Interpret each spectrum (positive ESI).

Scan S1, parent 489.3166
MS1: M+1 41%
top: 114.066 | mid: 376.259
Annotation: Ion formula probably C24H50KO7+. Another ion of the same compound would help confirm this. Observed at 0.5 min. CE 30.

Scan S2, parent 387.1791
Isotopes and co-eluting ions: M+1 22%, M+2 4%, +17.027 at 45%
top: 105.070 [C8H9+] | high: 331.130 | mid: 175.015, 275.067, 231.078, 83.050 [C5H7O+]
Annotation: C22H27O6+; most likely C22H26O6 as [M+H]+. No structure assigned. Observed at 0.5 min. CE 30.
Candidates for C22H26O6 [M+H]+, with the chance of each: Cc1ccc(C2OC3COC(c4ccc(C)cc4)OC3C(C(O)CO)O2)cc1, p=0.51; Cc1ccc(C2OCC(C(O)C(O)C3COC(c4ccc(C)cc4)O3)O2)cc1, p=0.05; none of these, p=0.44

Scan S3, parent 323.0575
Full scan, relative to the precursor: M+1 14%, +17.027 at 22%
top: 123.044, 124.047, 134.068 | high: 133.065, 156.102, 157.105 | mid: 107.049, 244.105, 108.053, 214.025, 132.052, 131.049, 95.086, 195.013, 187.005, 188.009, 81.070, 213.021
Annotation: C15H15O6S+; most likely C15H14O6S as [M+H]+. No structure assigned. Much of the strong signal is not assigned to this ion. Observed at 0.6 min. CE 30.

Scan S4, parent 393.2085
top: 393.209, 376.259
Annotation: Composition C16H34NaO9+; not identified further. Another ion of the same compound would help confirm this. The spectrum may be mixed. Observed at 0.6 min. CE 30.

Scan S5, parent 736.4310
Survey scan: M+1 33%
top: 89.060 [C4H9O2+], 133.086 [C6H13O3+] | high: 87.044 [C4H7O2+] | mid: 99.044 [C5H7O2+], 111.044 [C6H7O2+], 155.070 [C8H11O3+], 69.034 [C4H5O+], 177.112 [C8H17O4+], 131.070 [C6H11O3+], 125.060 [C7H9O2+] | low: 129.055 [C6H9O3+], 83.050 [C5H7O+], 130.086, 73.029 [C3H5O2+], 173.081, 137.060, 73.065
Annotation: C32H66NO17+; most likely C32H62O17 as [M+NH4]+. No structure assigned. Observed at 0.6 min. CE 30.
Candidates for C32H62O17 [M+NH4]+, with the chance of each: OCCOCCOCCOCCOCCOCCOCCOC1COC2C(OCCOCCOCCOCCOCCOCCO)COC12 (in silico), p=0.12; none of these, p=0.88

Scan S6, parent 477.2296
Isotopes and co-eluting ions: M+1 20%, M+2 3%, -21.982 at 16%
top: 477.230 [C20H38NaO11+ precursor] | low: 89.060 [C4H9O2+], 133.086 [C6H13O3+]
Annotation: C20H38NaO11+; most likely C20H38O11 as [M+Na]+. No structure assigned. Another ion of the same compound would help confirm this. Observed at 1.0 min. CE 30.

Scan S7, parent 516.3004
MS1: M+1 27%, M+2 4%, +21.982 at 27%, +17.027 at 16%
top: 89.060 [C4H9O2+], 133.086 [C6H13O3+] | high: 87.045 [C4H7O2+], 99.044 [C5H7O2+], 155.070 [C8H11O3+], 111.044 [C6H7O2+] | mid: 69.034 [C4H5O+], 131.070 [C6H11O3+], 177.112 [C8H17O4+], 173.081 [C8H13O4+], 129.055 [C6H9O3+], 125.060 [C7H9O2+], 130.086, 175.096 [C8H15O4+], 126.022, 83.050 [C5H7O+] | low: 151.096 [C6H15O4+], 137.060 [C8H9O2+]
Annotation: Ion formula probably C22H46NO12+. Observed at 1.0 min. CE 30.
Candidates for C22H42O12 [M+NH4]+, with the chance of each: OCCOCCOCCOCCOC1COC2C(OCCOCCOCCOCCO)COC12, p=0.28; O=C(CCCCC(=O)OCCOCCOCCOCCO)OCCOCCOCCOCCO, p=0.06; OCCOCCOCCOCCOCCOC1COC2C(OCCOCCOCCO)COC12 (in silico), p=0.03; none of these, p=0.63

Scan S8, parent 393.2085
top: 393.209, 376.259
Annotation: Composition C16H34NaO9+; not identified further. Another ion of the same compound would help confirm this. The spectrum may be mixed. Observed at 1.0 min. CE 30.

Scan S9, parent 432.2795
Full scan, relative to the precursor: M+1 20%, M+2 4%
top: 89.060 [C4H9O2+], 133.086 [C6H13O3+] | mid: 177.112 [C8H17O4+], 119.086 [C9H11+] | low: 87.045 [C4H7O2+], 135.080, 130.086
Annotation: [M+NH4]+ of C18H38O10, probably Nonaethylene glycol, OCCOCCOCCOCCOCCOCCOCCOCCOCCO. Likely class: Organooxygen compounds. Observed at 1.1 min. CE 30.
Candidates for C18H38O10 [M+NH4]+, with the chance of each: Nonaethylene glycol, OCCOCCOCCOCCOCCOCCOCCOCCOCCO, p=0.86; none of these, p=0.14

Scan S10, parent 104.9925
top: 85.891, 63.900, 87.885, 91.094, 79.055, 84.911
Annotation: Likely inorganic or metal-containing ion. The spectrum may be mixed. Observed at 1.4 min. CE 30.

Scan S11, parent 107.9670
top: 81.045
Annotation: Ion formula probably C2H3ClNS+. Possibly formed in the source. Observed at 1.5 min. CE 30.

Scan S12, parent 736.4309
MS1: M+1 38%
top: 89.060 [C4H9O2+], 133.086 [C6H13O3+] | high: 87.045 [C4H7O2+], 99.044 [C5H7O2+] | mid: 111.044 [C6H7O2+], 155.070 [C8H11O3+], 69.034 [C4H5O+], 130.086, 177.112 [C8H17O4+], 131.070 [C6H11O3+], 74.097, 125.060 [C7H9O2+], 83.050 [C5H7O+] | low: 73.029 [C3H5O2+], 129.055 [C6H9O3+], 173.081, 137.060, 73.065
Annotation: C32H66NO17+; most likely C32H62O17 as [M+NH4]+. No structure assigned. Observed at 1.7 min. CE 30.
Candidates for C32H62O17 [M+NH4]+, with the chance of each: OCCOCCOCCOCCOCCOCCOCCOC1COC2C(OCCOCCOCCOCCOCCOCCO)COC12 (in silico), p=0.12; none of these, p=0.88

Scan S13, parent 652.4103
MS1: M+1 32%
top: 89.060 [C4H9O2+], 133.086 [C6H13O3+] | mid: 87.044 [C4H7O2+], 130.086, 177.112 [C8H17O4+] | low: 131.070
Annotation: Ion formula probably C28H62NO15+. Likely class: Organooxygen compounds. Observed at 1.7 min. CE 30.

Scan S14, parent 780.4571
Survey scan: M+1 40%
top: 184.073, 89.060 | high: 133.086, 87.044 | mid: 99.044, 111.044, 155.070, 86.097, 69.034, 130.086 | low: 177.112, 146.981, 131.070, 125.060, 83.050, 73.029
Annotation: Fragments with one fitting formula: 155.070 C8H11O3+, 133.086 C6H13O3+, 130.086 C6H12NO2+, 111.044 C6H7O2+, 99.044 C5H7O2+, 89.060 C4H9O2+, 87.044 C4H7O2+, 86.097 C5H12N+, 69.034 C4H5O+. Commonly read as 133.086 (polyethylene glycol unit), 89.060 (polyethylene glycol unit), though other structures fit. Observed at 1.9 min. CE 30.

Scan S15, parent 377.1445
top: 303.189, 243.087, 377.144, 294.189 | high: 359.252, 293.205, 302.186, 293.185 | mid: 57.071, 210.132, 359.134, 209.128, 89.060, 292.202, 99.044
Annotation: Fragments with one fitting formula: 99.044 C5H7O2+, 89.060 C4H9O2+. The spectrum may be mixed. Observed at 2.2 min. CE 30.

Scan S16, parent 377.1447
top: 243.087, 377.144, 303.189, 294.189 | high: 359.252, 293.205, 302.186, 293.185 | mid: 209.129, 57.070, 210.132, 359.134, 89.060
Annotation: Fragments with one fitting formula: 89.060 C4H9O2+. The spectrum may be mixed. Observed at 2.7 min. CE 30.

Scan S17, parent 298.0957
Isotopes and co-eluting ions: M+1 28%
top: 136.062 [C5H6N5+ (loss of C6H10O3S)] | low: 87.044
Annotation: [M+H]+ of C11H15N5O3S; best candidate, uncertain: 5'-methylthioadenosine, CSCC1OC(n2cnc3c(N)ncnc32)C(O)C1O. Likely class: 5'-deoxyribonucleosides. Observed at 2.7 min. CE 30.
Candidates for C11H15N5O3S [M+H]+, with the chance of each: 5'-methylthioadenosine, CSCC1OC(n2cnc3c(N)ncnc32)C(O)C1O, p=0.57; none of these, p=0.43

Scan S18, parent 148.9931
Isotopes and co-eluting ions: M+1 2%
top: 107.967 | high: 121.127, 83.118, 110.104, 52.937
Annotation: Ion formula probably C4H6ClN2S+. A better scan would help confirm this. Observed at 4.3 min. CE 30.

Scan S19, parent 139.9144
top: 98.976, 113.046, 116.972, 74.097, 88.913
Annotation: Likely inorganic or metal-containing ion. Observed at 4.8 min. CE 30.

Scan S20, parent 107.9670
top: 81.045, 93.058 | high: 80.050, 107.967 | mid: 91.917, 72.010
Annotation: Unassigned. Observed at 5.3 min. CE 30.

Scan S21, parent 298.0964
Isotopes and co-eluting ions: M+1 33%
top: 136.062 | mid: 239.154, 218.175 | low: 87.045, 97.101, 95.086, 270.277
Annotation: Fragments with one fitting formula: 136.062 C5H6N5+. Commonly read as 136.062 (protonated adenine), though other structures fit. Observed at 6.2 min. CE 30.

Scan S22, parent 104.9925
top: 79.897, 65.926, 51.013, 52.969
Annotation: Likely inorganic or metal-containing ion. The spectrum may be mixed. Observed at 6.5 min. CE 30.

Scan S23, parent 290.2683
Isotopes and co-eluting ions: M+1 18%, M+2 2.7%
top: 290.269 [C16H36NO3+ precursor] | mid: 150.112 [C6H16NO3+ (loss of C10H20)], 132.102 [C6H14NO2+ (loss of C10H22O)] | low: 246.242 [C14H32NO2+ (loss of C2H4O)], 242.247 [C15H32NO+ (loss of CH4O2)], 228.232 [C14H30NO+ (loss of C2H6O2)], 272.258 [C16H34NO2+ (loss of H2O)], 88.076 [C4H10NO+], 210.221 [C14H28N+ (loss of C2H8O3)], 122.081 [C4H12NO3+ (loss of C12H24)], 57.071 [C4H9+], 114.091 [C6H12NO+ (loss of C10H24O2)], 118.086 [C5H12NO2+ (loss of C11H24O)], 106.087 [C4H12NO2+ (loss of C12H24O)], 74.061 [C3H8NO+]
Annotation: Tentatively decyl-tris(2-hydroxyethyl)azanium, CCCCCCCCCC[N+](CCO)(CCO)CCO or a related isomer (C16H36NO3, [M]+). Likely class: Organonitrogen compounds. Observed at 6.7 min. CE 30.
Candidates for C16H36NO3 [M]+, with the chance of each: decyl-tris(2-hydroxyethyl)azanium, CCCCCCCCCC[N+](CCO)(CCO)CCO, p=0.69; none of these, p=0.31

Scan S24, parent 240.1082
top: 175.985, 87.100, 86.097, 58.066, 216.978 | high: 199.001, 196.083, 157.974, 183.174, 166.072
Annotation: Fragments with one fitting formula: 166.072 C6H8N5O+. The spectrum may be mixed. Observed at 7.0 min. CE 30.

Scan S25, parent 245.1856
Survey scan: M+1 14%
top: 116.071 [C5H10NO2+ (loss of C7H15NO)] | high: 156.102 [C8H14NO2+ (loss of C4H11NO)] | mid: 245.186 [C12H25N2O3+ precursor]
Annotation: Ion formula probably C12H25N2O3+. Observed at 7.3 min. CE 30.

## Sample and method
Species: Mus musculus
Mass spectrometer: Thermo Q Exactive HF-X Orbitrap
Genotype: wild type
Extract: acetonitrile/methanol/water 4/4/2
Material: Liver
Treatment: fed (control)
Method: HILIC positive mode
Sample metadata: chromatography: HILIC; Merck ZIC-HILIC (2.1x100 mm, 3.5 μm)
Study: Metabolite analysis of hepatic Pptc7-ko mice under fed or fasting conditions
